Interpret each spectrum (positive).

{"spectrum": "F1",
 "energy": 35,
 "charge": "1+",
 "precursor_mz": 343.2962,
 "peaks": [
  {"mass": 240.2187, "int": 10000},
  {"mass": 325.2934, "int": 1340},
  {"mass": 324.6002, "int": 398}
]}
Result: The ion is C19H39N2O3+. A better scan would help confirm this. tR 65.3 min.

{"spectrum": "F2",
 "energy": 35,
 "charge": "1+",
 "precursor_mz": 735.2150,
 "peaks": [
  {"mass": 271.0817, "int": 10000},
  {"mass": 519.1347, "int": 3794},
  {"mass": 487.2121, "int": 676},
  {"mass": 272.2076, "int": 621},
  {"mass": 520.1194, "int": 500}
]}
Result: No confident match or formula. tR 58.8 min.

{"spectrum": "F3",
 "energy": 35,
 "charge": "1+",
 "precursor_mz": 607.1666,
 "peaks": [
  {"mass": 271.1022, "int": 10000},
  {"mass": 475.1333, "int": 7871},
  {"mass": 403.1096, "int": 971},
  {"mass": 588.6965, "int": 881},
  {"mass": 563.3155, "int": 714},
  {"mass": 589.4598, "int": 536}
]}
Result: Ranked ion formulas (unconfirmed): C29H27N4O11+ (51% of fragment height). tR 65.8 min.

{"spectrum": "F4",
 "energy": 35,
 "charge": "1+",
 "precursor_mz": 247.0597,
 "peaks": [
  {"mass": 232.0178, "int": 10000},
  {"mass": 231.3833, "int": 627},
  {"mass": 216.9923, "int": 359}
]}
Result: The ion is C13H11O5+. A better scan would help confirm this. Some main peaks are unassigned, so the spectrum may be mixed. tR 71.2 min.

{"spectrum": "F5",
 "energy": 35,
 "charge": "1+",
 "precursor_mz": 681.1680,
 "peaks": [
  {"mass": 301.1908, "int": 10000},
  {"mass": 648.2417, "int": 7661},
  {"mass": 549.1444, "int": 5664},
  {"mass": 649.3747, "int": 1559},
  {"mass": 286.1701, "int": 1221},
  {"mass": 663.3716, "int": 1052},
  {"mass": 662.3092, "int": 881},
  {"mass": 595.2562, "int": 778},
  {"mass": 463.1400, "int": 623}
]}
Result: Tentative composition C30H33O18+. A better scan would help confirm this. Some main peaks are unassigned, so the spectrum may be mixed. tR 54.4 min.

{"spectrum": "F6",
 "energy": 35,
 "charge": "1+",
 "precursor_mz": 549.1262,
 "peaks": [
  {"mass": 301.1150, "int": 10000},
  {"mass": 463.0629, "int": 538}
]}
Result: Tentative composition C25H25O14+. A better scan would help confirm this. tR 52.0 min.

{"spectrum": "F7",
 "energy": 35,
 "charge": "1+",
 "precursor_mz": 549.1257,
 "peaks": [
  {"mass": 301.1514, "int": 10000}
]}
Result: Tentative composition C25H25O14+. A better scan would help confirm this. tR 51.5 min.

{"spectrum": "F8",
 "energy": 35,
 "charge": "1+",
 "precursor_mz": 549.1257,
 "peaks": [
  {"mass": 301.1021, "int": 10000, "assignment": "C24H13+"}
]}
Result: Tentatively Chrysoeriol 7-O-(6''-malonyl-glucoside), COc1cc(-c2cc(=O)c3c(O)cc(OC4OC(COC(=O)CC(=O)O)C(O)C(O)C4O)cc3o2)ccc1O or a related isomer (C25H24O14, [M+H]+). A better scan would help confirm this. tR 51.6 min.
Ranked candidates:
- Peonidin 3-(6''-malonyl-glucoside), COc1cc(-c2[o+]c3cc(O)cc(O)c3cc2OC2OC(COC(=O)CC(=O)O)C(O)C(O)C2O)ccc1O as [M]+ 0.13
- Chrysoeriol 7-O-(6''-malonyl-glucoside), COc1cc(-c2cc(=O)c3c(O)cc(OC4OC(COC(=O)CC(=O)O)C(O)C(O)C4O)cc3o2)ccc1O as [M+H]+ 0.07
- Luteolin 4'-methyl ether 7-(6''-malonylglucoside), COc1ccc(-c2cc(=O)c3c(O)cc(OC4OC(COC(=O)CC(=O)O)C(O)C(O)C4O)cc3o2)cc1O as [M+H]+ 0.05
- not listed 0.75

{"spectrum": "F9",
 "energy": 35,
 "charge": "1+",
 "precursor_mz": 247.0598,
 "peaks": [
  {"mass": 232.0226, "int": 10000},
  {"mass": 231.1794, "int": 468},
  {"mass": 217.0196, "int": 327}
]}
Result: The ion is C13H11O5+. A better scan would help confirm this. Some main peaks are unassigned, so the spectrum may be mixed. tR 71.3 min.

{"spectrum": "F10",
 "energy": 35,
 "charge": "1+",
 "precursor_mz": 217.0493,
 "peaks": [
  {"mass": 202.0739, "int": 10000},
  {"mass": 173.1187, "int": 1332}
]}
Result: Tentative composition C12H9O4+. A better scan would help confirm this. Some main peaks are unassigned, so the spectrum may be mixed. tR 71.4 min.

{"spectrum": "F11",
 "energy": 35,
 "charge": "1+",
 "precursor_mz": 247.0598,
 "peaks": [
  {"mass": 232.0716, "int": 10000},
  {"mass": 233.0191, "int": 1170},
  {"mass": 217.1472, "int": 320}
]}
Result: The ion is C13H11O5+. A better scan would help confirm this. Some main peaks are unassigned, so the spectrum may be mixed. tR 71.3 min.

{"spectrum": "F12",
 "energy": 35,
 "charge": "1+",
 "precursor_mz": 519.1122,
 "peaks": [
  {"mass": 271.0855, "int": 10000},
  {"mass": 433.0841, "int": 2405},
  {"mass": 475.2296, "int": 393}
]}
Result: Tentative composition C24H23O13+. A better scan would help confirm this. Some main peaks are unassigned, so the spectrum may be mixed. tR 50.0 min.

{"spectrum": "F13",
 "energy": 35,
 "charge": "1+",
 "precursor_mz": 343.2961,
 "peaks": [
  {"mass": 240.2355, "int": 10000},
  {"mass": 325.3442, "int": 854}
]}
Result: Tentative composition C19H39N2O3+. A better scan would help confirm this. Some main peaks are unassigned, so the spectrum may be mixed. tR 65.3 min.

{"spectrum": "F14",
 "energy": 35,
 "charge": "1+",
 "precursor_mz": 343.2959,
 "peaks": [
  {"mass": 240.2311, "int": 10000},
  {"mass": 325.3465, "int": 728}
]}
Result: The ion is C19H39N2O3+. tR 65.3 min.

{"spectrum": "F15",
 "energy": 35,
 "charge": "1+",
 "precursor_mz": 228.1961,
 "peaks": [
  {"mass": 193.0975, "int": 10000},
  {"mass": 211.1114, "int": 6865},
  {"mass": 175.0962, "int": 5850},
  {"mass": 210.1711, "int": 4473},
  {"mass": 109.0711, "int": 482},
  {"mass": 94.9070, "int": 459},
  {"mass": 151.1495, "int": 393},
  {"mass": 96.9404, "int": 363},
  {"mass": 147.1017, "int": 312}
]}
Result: Tentative composition C13H26NO2+. A better scan would help confirm this. Some main peaks are unassigned, so the spectrum may be mixed. tR 69.8 min.

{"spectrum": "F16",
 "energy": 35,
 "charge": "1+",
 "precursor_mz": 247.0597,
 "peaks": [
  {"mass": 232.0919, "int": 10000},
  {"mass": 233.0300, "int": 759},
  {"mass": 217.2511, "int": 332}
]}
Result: The ion is C13H11O5+. A better scan would help confirm this. Some main peaks are unassigned, so the spectrum may be mixed. tR 71.2 min.

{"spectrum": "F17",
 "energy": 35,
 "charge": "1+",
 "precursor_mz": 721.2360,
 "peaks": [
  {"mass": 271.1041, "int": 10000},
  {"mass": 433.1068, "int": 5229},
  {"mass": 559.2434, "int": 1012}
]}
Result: Tentative composition C34H41O17+. A better scan would help confirm this. tR 51.8 min.

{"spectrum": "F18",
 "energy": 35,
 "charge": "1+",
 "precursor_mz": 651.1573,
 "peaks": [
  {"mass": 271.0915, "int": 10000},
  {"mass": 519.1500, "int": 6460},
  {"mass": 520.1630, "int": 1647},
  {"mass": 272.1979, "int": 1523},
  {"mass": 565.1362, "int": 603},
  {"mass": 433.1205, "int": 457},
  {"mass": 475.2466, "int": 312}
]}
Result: The ion is C29H31O17+. A better scan would help confirm this. Some main peaks are unassigned, so the spectrum may be mixed. tR 57.9 min.

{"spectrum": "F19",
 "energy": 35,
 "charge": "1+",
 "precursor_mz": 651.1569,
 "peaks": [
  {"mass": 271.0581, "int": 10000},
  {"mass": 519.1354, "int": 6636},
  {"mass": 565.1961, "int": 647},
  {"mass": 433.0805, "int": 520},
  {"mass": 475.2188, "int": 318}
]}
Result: The ion is C29H31O17+. A better scan would help confirm this. tR 57.6 min.

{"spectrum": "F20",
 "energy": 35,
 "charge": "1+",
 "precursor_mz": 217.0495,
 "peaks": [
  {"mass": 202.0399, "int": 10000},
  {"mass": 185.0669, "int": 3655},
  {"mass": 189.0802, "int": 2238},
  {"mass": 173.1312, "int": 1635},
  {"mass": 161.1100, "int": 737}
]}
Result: Likely iron adduct ion: FeC6H18O3Na+. A better scan would help confirm this. tR 67.6 min.

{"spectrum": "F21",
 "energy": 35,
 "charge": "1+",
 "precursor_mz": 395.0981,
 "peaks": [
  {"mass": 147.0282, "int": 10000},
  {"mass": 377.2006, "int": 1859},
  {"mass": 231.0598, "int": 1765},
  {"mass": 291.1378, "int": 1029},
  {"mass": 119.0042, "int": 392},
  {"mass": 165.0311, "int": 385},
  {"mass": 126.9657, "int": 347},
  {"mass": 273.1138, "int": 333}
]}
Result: Not annotated. tR 59.3 min.

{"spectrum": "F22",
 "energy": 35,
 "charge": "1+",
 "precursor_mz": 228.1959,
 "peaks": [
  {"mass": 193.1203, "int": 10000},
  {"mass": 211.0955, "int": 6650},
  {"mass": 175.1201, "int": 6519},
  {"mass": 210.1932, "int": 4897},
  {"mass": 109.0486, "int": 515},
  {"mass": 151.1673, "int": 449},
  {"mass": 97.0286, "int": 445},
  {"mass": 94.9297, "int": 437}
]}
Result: Tentative composition C13H26NO2+. A better scan would help confirm this. Some main peaks are unassigned, so the spectrum may be mixed. tR 70.2 min.

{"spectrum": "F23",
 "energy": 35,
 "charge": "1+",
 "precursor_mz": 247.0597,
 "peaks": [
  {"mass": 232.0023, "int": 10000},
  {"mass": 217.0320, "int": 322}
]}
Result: The ion is C13H11O5+. A better scan would help confirm this. Some main peaks are unassigned, so the spectrum may be mixed. tR 71.2 min.

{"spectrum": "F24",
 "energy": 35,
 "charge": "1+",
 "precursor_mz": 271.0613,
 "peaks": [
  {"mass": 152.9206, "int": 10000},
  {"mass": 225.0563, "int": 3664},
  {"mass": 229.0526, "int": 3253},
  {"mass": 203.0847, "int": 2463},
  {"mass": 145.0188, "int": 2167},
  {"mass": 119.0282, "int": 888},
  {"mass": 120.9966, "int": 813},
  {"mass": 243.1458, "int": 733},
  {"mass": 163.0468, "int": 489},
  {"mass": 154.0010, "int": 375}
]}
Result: Tentative composition C15H11O5+. A better scan would help confirm this. tR 49.9 min.

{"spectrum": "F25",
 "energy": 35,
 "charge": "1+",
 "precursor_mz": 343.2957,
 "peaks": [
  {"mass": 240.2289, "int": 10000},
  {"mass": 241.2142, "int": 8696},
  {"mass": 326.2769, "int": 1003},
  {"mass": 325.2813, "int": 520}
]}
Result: Tentative composition C19H39N2O3+. Some main peaks are unassigned, so the spectrum may be mixed. tR 65.4 min.

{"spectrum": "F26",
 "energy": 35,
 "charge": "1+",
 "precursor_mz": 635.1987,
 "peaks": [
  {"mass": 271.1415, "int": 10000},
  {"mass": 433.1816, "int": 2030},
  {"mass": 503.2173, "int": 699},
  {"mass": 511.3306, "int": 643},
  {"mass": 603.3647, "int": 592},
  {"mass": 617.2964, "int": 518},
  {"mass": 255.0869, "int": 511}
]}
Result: Ranked ion formulas (unconfirmed): C34H32N2NaO9+ (68% of fragment height). tR 53.9 min.

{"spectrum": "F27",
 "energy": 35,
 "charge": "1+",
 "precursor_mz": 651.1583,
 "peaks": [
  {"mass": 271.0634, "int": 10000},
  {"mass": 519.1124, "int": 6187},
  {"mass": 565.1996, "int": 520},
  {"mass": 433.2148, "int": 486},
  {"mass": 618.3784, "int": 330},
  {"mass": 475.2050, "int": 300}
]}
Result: The ion is C29H31O17+. A better scan would help confirm this. tR 62.5 min.

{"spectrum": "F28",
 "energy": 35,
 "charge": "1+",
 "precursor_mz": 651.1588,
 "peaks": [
  {"mass": 271.0804, "int": 10000, "assignment": "C12H15O7+"},
  {"mass": 519.1244, "int": 6538},
  {"mass": 433.2042, "int": 582},
  {"mass": 565.1257, "int": 560},
  {"mass": 475.1523, "int": 391}
]}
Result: Tentative composition C29H31O17+. A better scan would help confirm this. tR 55.3 min.

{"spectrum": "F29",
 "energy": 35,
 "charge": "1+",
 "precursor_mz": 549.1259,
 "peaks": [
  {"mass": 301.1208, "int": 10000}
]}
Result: Tentative composition C25H25O14+. A better scan would help confirm this. tR 51.5 min.

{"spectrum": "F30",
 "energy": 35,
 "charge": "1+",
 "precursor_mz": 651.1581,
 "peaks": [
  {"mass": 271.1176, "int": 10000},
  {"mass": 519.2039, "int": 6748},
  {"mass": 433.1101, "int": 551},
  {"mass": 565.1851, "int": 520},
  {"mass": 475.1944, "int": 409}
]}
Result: Ranked ion formulas (unconfirmed): C32H33ClNaO11+ (80% of fragment height). tR 63.0 min.

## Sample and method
Listed for the study as a whole: Petroselinum crispum, blank sample
Acquired on: LTQ-FT (Thermo Fisher Scientific)
Sample metadata: tissue: shoot; cultivar: Paramount; treatment: cultivation shelf grown, 15N labeled
Title: LC-MS analysis of parsley
